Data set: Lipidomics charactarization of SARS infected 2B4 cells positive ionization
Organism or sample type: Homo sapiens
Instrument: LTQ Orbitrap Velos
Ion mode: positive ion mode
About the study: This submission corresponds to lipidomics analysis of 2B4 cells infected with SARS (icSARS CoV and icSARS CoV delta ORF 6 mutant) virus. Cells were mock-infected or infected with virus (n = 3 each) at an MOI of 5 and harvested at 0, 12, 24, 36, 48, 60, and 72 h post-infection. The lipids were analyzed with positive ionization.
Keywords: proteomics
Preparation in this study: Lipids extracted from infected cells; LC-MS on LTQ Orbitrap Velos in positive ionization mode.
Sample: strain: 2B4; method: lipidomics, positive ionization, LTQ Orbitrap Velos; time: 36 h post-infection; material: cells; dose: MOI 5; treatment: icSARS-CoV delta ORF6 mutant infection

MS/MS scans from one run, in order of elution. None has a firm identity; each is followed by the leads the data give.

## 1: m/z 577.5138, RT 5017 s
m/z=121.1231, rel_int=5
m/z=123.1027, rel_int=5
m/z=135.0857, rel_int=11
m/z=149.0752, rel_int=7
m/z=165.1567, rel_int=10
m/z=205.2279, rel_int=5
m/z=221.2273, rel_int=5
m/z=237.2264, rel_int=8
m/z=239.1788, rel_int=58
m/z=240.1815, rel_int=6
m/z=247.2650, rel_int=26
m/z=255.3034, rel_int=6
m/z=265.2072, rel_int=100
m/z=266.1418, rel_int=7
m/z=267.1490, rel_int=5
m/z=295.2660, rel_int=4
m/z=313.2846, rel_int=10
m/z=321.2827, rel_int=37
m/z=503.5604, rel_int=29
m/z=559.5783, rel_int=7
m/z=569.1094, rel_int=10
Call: Ion formula probably C37H69O4+. This scan alone may not settle the call.

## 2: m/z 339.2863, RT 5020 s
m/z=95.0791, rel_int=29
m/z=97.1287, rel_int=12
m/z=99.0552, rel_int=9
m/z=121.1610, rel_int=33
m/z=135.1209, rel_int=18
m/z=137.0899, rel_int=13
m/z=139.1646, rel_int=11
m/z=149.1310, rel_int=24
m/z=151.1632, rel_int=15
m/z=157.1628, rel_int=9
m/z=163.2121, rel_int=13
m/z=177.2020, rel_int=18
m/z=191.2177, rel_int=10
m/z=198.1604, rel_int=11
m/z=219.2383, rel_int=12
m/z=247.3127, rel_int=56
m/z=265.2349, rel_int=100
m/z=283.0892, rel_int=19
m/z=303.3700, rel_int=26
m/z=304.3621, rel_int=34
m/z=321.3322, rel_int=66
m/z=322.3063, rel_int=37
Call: The ion is C21H39O3+. This scan alone may not settle the call. Some main peaks are unassigned, so the spectrum may be mixed.

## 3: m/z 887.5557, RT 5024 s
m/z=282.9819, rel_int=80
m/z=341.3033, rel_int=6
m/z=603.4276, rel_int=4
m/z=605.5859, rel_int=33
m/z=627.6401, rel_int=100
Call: Tentatively the lipid PI 36:1 (C45H85O13P, [M+Na]+). This scan alone may not settle the call.
Peak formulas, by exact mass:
m/z 341.3033 C21H41O3+

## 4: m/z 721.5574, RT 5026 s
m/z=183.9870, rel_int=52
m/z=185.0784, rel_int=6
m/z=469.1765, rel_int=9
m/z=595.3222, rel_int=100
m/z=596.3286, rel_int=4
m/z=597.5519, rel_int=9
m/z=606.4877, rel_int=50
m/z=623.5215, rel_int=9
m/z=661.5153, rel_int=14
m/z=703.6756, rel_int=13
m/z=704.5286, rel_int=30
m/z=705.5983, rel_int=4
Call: Ion formula probably C42H78N2O5P+. This scan alone may not settle the call. Some main peaks are unassigned, so the spectrum may be mixed.

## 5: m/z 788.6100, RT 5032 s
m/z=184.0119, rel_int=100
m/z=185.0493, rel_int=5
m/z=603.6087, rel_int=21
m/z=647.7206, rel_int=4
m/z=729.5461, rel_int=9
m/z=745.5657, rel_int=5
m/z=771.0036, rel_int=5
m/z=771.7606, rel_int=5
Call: Ion formula probably C44H87NO8P+. This scan alone may not settle the call.

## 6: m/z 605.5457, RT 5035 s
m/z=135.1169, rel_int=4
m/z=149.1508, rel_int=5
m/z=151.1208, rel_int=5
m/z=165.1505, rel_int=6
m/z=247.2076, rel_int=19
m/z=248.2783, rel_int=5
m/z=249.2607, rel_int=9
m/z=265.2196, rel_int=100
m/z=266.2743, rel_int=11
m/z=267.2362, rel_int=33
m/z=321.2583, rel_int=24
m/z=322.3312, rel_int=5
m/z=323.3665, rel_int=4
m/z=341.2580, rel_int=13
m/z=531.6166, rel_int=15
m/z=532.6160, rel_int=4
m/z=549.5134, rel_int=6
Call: Ion formula probably C39H73O4+.

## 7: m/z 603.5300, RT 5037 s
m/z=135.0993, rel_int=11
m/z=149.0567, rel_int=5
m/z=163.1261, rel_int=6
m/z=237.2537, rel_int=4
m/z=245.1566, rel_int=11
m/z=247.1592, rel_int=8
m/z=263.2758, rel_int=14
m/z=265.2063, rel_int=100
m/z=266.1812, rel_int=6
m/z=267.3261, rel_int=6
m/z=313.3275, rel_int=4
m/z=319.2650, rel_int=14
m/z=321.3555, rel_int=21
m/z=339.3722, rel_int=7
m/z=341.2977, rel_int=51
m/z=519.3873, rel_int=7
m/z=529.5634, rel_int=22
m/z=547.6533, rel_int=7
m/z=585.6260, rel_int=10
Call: Ion formula probably C39H71O4+. Some main peaks are unassigned, so the spectrum may be mixed.

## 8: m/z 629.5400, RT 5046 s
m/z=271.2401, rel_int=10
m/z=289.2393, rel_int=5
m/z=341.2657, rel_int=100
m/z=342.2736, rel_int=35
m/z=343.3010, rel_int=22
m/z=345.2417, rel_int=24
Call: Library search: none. Ranked ion formulas (unconfirmed): C36H73N2O6+ (score 0.14, explains 48%).

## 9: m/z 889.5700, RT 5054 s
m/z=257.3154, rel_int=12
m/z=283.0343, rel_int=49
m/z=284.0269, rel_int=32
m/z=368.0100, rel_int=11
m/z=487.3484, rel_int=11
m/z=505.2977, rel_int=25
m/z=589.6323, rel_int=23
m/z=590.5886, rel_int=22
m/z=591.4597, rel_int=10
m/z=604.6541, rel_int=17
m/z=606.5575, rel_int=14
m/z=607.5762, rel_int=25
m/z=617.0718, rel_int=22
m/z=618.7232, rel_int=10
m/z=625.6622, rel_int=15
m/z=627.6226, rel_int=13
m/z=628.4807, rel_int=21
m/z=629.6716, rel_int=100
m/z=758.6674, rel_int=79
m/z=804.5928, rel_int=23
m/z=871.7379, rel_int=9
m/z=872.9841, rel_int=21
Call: Ion formula probably C47H86O13P+. This ion alone may not settle the call.

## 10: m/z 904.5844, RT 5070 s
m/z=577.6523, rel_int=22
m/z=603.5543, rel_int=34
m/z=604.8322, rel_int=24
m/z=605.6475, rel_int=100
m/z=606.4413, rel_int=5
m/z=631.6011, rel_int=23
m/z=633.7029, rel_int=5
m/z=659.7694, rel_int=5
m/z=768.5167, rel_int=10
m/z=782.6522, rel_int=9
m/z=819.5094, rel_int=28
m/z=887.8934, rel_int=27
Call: Ion formula probably C47H87NO13P+.

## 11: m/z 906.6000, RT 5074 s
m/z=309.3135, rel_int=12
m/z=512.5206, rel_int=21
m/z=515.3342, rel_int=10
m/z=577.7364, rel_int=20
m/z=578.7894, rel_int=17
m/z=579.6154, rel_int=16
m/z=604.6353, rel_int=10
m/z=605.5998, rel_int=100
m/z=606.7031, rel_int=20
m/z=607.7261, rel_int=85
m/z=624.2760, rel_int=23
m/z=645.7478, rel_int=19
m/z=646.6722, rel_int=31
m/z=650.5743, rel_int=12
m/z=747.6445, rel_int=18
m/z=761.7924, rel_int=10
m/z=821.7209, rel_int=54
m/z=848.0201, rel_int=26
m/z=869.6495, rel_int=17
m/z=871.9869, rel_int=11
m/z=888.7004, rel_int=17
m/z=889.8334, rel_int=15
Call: Ion formula probably C47H89NO13P+. This ion alone may not settle the call. Some main peaks are unassigned, so the spectrum may be mixed.

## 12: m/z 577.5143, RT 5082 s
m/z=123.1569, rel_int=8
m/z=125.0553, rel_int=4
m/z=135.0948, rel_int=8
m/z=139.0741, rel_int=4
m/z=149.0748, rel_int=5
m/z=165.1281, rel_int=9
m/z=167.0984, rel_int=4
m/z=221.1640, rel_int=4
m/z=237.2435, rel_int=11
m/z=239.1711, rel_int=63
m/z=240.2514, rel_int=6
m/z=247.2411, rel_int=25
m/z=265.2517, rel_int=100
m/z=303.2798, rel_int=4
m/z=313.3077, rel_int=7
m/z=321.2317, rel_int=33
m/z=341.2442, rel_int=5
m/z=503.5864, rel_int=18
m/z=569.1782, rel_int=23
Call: Ion formula probably C37H69O4+.

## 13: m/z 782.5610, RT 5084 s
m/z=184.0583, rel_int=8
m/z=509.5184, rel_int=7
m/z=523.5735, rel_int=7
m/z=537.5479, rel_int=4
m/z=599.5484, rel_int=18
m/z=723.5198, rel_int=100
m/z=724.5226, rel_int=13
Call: Ion formula probably C42H82NNaO8P+. This scan alone may not settle the call.

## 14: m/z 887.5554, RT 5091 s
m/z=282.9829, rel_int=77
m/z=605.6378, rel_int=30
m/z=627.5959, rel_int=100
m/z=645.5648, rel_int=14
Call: Tentatively the lipid PI 38:4 (C47H83O13P, [M+H]+). This scan alone may not settle the call.
Peak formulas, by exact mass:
m/z 282.9829 C7H8O10P+

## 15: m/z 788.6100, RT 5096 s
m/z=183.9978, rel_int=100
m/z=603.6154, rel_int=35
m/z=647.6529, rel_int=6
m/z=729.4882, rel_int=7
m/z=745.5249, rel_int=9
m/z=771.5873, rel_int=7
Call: Ion formula probably C44H87NO8P+. This scan alone may not settle the call. Some main peaks are unassigned, so the spectrum may be mixed.
